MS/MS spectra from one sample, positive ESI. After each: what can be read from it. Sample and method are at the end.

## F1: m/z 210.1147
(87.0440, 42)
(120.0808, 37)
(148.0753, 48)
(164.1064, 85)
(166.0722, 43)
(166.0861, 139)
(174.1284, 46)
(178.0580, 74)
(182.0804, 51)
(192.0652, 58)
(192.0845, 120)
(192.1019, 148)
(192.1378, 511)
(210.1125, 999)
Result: Ion formula C11H16NO3+; adduct and structure open. RT 26 s.

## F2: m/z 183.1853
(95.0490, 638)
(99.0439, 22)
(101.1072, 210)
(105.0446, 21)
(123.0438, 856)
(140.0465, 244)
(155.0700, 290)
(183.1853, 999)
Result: Ion formula probably C11H23N2+. This spectrum alone may not be enough to confirm it. Much of the strong signal is not assigned to this ion. RT 154 s.

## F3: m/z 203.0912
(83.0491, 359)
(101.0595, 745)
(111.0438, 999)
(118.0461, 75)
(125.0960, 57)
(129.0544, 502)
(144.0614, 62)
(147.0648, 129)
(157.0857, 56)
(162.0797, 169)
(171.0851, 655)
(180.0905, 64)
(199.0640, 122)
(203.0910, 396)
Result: Ion formula C9H15O5+; adduct and structure open. This scan alone may not settle the call. Estimated probability 0.98. RT 54 s.
Peak formulas, by exact mass: 83.0491 = C5H7O+; 101.0595 = C5H9O2+; 111.0438 = C6H7O2+ loss of C3H8O3; 125.0960 = C8H13O+ loss of CH2O4; 129.0544 = C6H9O3+ loss of C3H6O2; 147.0648 = C6H11O4+ loss of C3H4O; 157.0857 = C8H13O3+ loss of CH2O2; 203.0910 = C9H15O5+ precursor
Structure candidates, most likely first: 6-(2,3-dihydroxypropoxy)-6-oxohexanoic acid, O=C(O)CCCCC(=O)OCC(O)CO as [M+H-H2O]+: 0.08; 6-(oxiran-2-ylmethoxy)-6-oxohexanoic acid, O=C(O)CCCCC(=O)OCC1CO1 as [M+H]+: 0.03; O=C1CCCCC(=O)OCC(O)CO1 as [M+H]+ (in silico): 0.03; other: 0.86

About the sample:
Source given for the study: Homo sapiens
Instrument: Q Exactive
Material: surface swab
Setting: house
Extract: ethanol
Study: Homechem LCMS data
Keywords: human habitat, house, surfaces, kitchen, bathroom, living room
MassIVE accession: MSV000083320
